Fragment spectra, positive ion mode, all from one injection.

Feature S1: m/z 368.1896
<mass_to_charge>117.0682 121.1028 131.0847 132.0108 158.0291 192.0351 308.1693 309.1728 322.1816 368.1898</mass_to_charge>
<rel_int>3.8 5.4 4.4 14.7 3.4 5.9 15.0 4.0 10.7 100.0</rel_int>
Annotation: Ion formula C19H30NO4S+; adduct and structure open. This scan alone may not settle the call. Retention 4.4 min.

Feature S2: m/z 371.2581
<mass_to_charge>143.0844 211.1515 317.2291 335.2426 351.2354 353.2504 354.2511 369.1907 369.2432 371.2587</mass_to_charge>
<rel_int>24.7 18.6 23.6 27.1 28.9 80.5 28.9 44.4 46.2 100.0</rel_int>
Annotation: Ion formula C24H35O3+; adduct and structure open. Retention 4.3 min.

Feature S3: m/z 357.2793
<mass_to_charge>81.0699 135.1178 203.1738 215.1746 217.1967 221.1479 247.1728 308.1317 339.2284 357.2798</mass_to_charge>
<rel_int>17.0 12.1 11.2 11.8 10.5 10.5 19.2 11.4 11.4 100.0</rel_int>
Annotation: Best ion formula, uncertain: C24H37O2+. Retention 4.4 min.

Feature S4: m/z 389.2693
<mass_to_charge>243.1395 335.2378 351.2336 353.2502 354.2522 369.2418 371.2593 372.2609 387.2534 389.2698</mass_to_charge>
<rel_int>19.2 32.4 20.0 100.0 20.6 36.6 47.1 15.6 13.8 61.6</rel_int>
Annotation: Ion formula C24H37O4+; adduct and structure open. Retention 4.3 min.

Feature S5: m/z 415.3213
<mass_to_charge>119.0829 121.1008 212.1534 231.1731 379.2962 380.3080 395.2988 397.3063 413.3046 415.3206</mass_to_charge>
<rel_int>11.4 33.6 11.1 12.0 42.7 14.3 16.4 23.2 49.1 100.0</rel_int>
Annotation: Ion formula C27H43O3+; adduct and structure open. Retention 4.5 min.

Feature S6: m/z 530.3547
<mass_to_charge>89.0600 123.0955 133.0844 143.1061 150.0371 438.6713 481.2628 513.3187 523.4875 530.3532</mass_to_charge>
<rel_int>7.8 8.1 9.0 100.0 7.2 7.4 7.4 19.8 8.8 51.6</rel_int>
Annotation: Tentatively CCCCCC(=O)OCCOCCOCCOCCOCCOCCOCCOCCOCCO (C24H48O11, [M+NH4]+). Likely class: Fatty Acyls. This scan alone may not settle the call. Retention 4.3 min.
Peak formulas, by exact mass: 89.0600 C4H9O2+; 143.1061 C8H15O2+; 530.3532 precursor
Candidates for C24H48O11 [M+NH4]+, with the chance of each: CCCCCC(=O)OCCOCCOCCOCCOCCOCCOCCOCCOCCO 0.67; other 0.33

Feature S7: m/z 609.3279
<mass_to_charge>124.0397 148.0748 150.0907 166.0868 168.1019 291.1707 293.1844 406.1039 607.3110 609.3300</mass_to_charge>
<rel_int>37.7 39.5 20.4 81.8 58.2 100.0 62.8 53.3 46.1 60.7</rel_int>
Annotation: C33H45N4O7+; most likely C33H44N4O7 as [M+H]+. No structure assigned. Retention 4.2 min.
Peak formulas, by exact mass: 124.0397 C6H6NO2+; 148.0748 C9H10NO+; 150.0907 C9H12NO+; 166.0868 C9H12NO2+; 168.1019 C9H14NO2+; 291.1707 C16H23N2O3+; 293.1844 C16H25N2O3+; 406.1039 C23H18O7+•; 609.3300 precursor

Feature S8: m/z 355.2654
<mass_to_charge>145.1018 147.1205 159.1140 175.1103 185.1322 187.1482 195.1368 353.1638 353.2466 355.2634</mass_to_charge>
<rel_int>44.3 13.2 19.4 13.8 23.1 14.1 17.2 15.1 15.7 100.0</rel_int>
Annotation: Ion formula C24H35O2+; adduct and structure open. This scan alone may not settle the call. Retention 4.2 min.

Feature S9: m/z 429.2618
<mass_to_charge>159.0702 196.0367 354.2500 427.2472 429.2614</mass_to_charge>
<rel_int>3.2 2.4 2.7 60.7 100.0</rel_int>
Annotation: Ion formula C24H38NaO5+; adduct and structure open. This scan alone may not settle the call. Retention 4.4 min.

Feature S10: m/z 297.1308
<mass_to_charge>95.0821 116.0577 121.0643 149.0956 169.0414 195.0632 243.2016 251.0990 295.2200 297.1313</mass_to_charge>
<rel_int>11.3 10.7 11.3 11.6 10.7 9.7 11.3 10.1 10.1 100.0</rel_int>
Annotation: Best ion formula, uncertain: C13H22NaO6+. This scan alone may not settle the call. Retention 4.3 min.

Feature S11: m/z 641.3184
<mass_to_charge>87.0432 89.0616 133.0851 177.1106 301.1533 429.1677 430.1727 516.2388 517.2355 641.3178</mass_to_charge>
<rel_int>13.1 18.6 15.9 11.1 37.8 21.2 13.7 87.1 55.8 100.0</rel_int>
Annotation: Low-mass fragments fit 87.0432 C4H7O2+. Retention 4.4 min.

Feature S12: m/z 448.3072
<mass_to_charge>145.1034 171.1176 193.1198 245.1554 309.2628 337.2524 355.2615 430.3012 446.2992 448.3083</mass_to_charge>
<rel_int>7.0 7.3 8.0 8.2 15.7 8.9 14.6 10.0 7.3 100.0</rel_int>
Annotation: No confident match or formula. Retention 4.5 min.

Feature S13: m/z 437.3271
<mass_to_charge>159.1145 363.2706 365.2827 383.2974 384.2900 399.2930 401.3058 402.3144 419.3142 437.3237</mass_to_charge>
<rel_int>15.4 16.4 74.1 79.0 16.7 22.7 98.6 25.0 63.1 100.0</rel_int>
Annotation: Best ion formula, uncertain: C26H45O5+. Likely class: Steroids and steroid derivatives. Retention 4.3 min.
Peak formulas, by exact mass: 365.2827 C26H37O+ (loss of H8O4); 401.3058 C26H41O3+ (loss of 2 H2O); 402.3144 C26H42O3+•; 419.3142 C26H43O4+ (loss of H2O); 437.3237 precursor
Candidates for C26H44O5 [M+H]+, with the chance of each: CCC1C(O)C2C3CCC(C(C)CCC(=O)O)C3(C)CC(O)C2C2(C)CCC(O)CC12 0.20; CCOC(=O)CCC(C)C1CCC2C3C(O)C(O)C4CC(O)CCC4(C)C3CCC12C 0.12; CC(CC(C)C1CCC2C3C(O)C(C)C4CC(O)CCC4(C)C3CC(O)C12C)C(=O)O 0.05; COC(=O)C(C)CC(C)C1CCC2C3C(O)C(O)C4CC(O)CCC4(C)C3CCC12C 0.03; Dihomocholic acid, CC(CCCCC(=O)O)C1CCC2C3C(O)CC4CC(O)CCC4(C)C3CC(O)C12C 0.03; other 0.57

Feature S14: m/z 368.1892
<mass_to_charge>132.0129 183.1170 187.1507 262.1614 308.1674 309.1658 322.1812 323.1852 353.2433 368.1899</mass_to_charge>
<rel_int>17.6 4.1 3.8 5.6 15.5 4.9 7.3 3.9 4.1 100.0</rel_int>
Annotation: C19H30NO4S+; most likely C19H29NO4S as [M+H]+. No structure assigned. This scan alone may not settle the call. Retention 4.4 min.
Peak formulas, by exact mass: 183.1170 C14H15+; 187.1507 C11H23S+; 262.1614 C16H24NS+; 308.1674 C17H26NO2S+ (loss of C2H4O2); 322.1812 C18H28NO2S+ (loss of CH2O2); 368.1899 precursor

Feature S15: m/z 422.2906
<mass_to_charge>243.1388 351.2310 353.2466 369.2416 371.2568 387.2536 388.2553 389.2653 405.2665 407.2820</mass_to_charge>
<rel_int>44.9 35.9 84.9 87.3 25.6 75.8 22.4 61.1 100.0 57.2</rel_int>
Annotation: Ion formula C24H40NO5+; adduct and structure open. Retention 4.4 min.

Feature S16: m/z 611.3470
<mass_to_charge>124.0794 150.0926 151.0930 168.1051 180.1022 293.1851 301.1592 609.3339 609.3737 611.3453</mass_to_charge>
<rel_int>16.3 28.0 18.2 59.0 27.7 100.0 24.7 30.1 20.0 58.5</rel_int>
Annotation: Best ion formula, uncertain: C33H47N4O7+. This scan alone may not settle the call. Retention 4.3 min.
Peak formulas, by exact mass: 180.1022 C10H14NO2+; 293.1851 C16H25N2O3+; 301.1592 C22H21O+; 611.3453 precursor

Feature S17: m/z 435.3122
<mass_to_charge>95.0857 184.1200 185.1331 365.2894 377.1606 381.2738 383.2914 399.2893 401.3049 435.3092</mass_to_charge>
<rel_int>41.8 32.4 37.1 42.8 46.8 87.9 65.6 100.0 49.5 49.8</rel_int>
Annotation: Best ion formula, uncertain: C26H43O5+. This scan alone may not settle the call. Retention 4.2 min.

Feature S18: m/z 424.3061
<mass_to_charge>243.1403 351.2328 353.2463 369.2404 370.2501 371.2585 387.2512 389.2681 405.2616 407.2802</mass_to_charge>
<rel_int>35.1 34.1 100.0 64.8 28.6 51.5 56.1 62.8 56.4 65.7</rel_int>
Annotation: Ion formula C24H42NO5+; adduct and structure open. Likely class: Steroids and steroid derivatives. This scan alone may not settle the call. Retention 4.3 min.
Peak formulas, by exact mass: 353.2463 C24H33O2+ (loss of H9NO3); 370.2501 C24H34O3+•; 371.2585 C24H35O3+ (loss of 2 H2O + NH3); 389.2681 C24H37O4+ (loss of H2O + NH3); 407.2802 C24H39O5+ (loss of NH3)
Candidates for C24H38O5 [M+NH4]+, with the chance of each: 3-alpha-7-beta-12-keto, CC(CCC(=O)O)C1CCC2C3C(O)CC4CC(O)CCC4(C)C3CC(=O)C12C 0.23; 7-Ketodeoxycholic acid, CC(CCC(=O)O)C1CCC2C3C(=O)CC4CC(O)CCC4(C)C3CC(O)C12C 0.12; 3beta,7alpha,12alpha-Trihydroxychol-5-en-24-oic Acid, CC(CCC(=O)O)C1CCC2C3C(O)C=C4CC(O)CCC4(C)C3CC(O)C12C 0.04; 6alpha,7alpha-Dihydroxy-3-oxo-5beta-cholan-24-oic Acid, CC(CCC(=O)O)C1CCC2C3C(O)C(O)C4CC(=O)CCC4(C)C3CCC12C 0.03; other 0.58

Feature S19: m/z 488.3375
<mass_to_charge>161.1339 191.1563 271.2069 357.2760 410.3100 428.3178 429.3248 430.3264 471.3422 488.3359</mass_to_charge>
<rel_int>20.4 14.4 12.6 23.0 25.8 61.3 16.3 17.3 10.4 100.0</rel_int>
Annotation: Best ion formula, uncertain: C29H46NO5+. This scan alone may not settle the call. Retention 4.4 min.

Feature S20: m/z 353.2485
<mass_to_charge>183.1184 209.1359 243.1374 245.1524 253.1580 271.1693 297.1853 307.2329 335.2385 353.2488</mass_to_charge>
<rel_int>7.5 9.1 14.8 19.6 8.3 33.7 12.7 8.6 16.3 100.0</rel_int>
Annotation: Best ion formula, uncertain: C24H33O2+. May be an in-source fragment. Retention 4.3 min.

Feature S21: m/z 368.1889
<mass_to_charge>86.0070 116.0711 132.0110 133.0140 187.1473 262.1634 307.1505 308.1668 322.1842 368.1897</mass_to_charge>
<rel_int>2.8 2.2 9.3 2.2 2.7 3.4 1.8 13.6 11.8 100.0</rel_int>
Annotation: C19H30NO4S+; most likely C19H29NO4S as [M+H]+. No structure assigned. Retention 4.4 min.
Peak formulas, by exact mass: 116.0711 C5H10NO2+; 132.0110 C4H6NO2S+; 187.1473 C14H19+; 262.1634 C16H24NS+; 308.1668 C17H26NO2S+ (loss of C2H4O2); 322.1842 C18H28NO2S+ (loss of CH2O2); 368.1897 precursor

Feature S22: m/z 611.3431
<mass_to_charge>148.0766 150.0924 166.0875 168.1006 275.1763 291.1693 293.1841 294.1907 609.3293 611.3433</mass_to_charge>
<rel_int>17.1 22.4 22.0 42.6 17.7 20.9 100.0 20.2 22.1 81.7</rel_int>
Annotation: C33H47N4O7+; most likely C33H46N4O7 as [M+H]+. No structure assigned. Retention 4.2 min.
Peak formulas, by exact mass: 168.1006 C9H14NO2+; 275.1763 C16H23N2O2+; 291.1693 C16H23N2O3+; 293.1841 C16H25N2O3+; 294.1907 C13H28NO6+; 611.3433 precursor

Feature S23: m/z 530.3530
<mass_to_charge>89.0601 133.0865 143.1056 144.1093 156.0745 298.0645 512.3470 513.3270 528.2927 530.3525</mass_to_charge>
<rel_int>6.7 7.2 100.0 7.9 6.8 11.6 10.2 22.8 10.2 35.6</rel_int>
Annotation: Best ion formula, uncertain: C24H52NO11+. Retention 4.3 min.
Peak formulas, by exact mass: 89.0601 C4H9O2+; 133.0865 C6H13O3+; 143.1056 C8H15O2+; 513.3270 C24H49O11+ (loss of NH3); 530.3525 precursor

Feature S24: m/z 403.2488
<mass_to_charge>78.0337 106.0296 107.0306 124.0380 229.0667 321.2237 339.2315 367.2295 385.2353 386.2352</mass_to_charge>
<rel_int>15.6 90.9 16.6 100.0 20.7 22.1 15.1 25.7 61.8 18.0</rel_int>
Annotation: Ion formula C24H35O5+; adduct and structure open. This scan alone may not settle the call. Retention 4.2 min.

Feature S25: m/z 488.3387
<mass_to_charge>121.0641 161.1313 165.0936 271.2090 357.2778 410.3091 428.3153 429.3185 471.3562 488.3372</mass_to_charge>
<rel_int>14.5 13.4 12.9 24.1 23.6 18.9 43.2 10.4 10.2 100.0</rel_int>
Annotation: Best ion formula, uncertain: C29H46NO5+. Retention 4.4 min.

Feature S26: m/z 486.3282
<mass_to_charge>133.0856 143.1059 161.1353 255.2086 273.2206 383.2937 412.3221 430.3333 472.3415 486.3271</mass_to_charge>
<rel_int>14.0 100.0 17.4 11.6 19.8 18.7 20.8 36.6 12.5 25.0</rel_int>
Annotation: Tentatively CCCCCC(=O)OCCOCCOCCOCCOCCOCCOCCOCCO (C22H44O10, [M+NH4]+). Retention 4.2 min.

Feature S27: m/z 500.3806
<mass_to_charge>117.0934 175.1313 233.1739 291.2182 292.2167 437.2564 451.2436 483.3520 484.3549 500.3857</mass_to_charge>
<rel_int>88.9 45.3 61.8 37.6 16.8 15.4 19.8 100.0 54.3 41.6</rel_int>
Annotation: Tentatively PPG (8), CC(O)COC(C)COC(C)COC(C)COC(C)COC(C)COC(C)COC(C)CO or a related isomer (C24H50O9, [M+NH4]+). Much of the strong signal is not assigned to this ion. Retention 4.4 min.

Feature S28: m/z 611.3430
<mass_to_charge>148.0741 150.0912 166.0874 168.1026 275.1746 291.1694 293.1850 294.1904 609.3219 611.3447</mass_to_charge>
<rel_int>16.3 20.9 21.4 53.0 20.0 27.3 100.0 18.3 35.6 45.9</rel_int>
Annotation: C33H47N4O7+; most likely C33H46N4O7 as [M+H]+. No structure assigned. Retention 4.2 min.
Peak formulas, by exact mass: 148.0741 C7H8N4+•; 150.0912 C9H12NO+; 168.1026 C9H14NO2+; 275.1746 C16H23N2O2+; 291.1694 C16H23N2O3+; 293.1850 C16H25N2O3+; 611.3447 precursor

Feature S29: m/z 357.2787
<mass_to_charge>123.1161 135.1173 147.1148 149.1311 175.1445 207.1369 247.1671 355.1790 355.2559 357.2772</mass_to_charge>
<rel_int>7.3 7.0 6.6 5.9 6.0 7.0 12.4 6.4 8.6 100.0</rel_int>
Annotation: Best ion formula, uncertain: C24H37O2+. Retention 4.4 min.

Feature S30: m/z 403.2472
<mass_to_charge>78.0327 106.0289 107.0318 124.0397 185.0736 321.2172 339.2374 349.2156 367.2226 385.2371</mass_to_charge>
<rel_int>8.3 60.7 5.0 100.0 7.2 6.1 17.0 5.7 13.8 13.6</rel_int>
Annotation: Ion formula C24H35O5+; adduct and structure open. This scan alone may not settle the call. Much of the strong signal is not assigned to this ion. Retention 4.2 min.

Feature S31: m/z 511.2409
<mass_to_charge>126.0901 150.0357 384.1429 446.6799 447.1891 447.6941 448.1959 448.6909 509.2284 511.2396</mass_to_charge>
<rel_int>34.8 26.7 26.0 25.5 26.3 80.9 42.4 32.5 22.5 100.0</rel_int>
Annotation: Unknown. Retention 4.3 min.

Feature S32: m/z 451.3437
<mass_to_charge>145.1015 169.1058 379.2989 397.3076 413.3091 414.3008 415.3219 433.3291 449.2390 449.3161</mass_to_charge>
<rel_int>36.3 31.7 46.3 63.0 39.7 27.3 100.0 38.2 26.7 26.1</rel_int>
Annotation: Best ion formula, uncertain: C27H47O5+. Retention 4.4 min.

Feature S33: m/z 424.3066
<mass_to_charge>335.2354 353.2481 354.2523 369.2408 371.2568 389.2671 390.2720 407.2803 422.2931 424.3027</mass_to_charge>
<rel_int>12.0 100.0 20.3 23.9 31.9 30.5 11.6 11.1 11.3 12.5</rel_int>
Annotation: C24H42NO5+; most likely C24H38O5 as [M+NH4]+. No structure assigned. Likely class: Steroids and steroid derivatives. Retention 4.3 min.
Peak formulas, by exact mass: 335.2354 C24H31O+ (loss of H11NO4); 353.2481 C24H33O2+ (loss of H9NO3); 371.2568 C24H35O3+ (loss of 2 H2O + NH3); 389.2671 C24H37O4+ (loss of H2O + NH3); 407.2803 C24H39O5+ (loss of NH3); 424.3027 precursor
Candidates for C24H38O5 [M+NH4]+, with the chance of each: 7-Ketodeoxycholic acid, CC(CCC(=O)O)C1CCC2C3C(=O)CC4CC(O)CCC4(C)C3CC(O)C12C 0.35; 3-alpha-7-beta-12-keto, CC(CCC(=O)O)C1CCC2C3C(O)CC4CC(O)CCC4(C)C3CC(=O)C12C 0.12; 3beta,7alpha,12alpha-Trihydroxychol-5-en-24-oic Acid, CC(CCC(=O)O)C1CCC2C3C(O)C=C4CC(O)CCC4(C)C3CC(O)C12C 0.09; other 0.44

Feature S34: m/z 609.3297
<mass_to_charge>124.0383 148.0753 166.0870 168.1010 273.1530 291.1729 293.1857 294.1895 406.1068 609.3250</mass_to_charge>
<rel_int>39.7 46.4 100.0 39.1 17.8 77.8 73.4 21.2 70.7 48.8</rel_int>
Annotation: C33H45N4O7+; most likely C33H44N4O7 as [M+H]+. No structure assigned. Retention 4.2 min.
Peak formulas, by exact mass: 124.0383 C6H6NO2+; 148.0753 C9H10NO+; 168.1010 C9H14NO2+; 291.1729 C21H23O+; 293.1857 C16H25N2O3+

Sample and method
Sample origin: Homo sapiens
Mass spectrometer: maXis
Study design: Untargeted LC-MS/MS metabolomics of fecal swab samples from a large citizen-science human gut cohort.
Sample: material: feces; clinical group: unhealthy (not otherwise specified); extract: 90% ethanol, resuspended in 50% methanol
Title: AmericanGut3K dataset
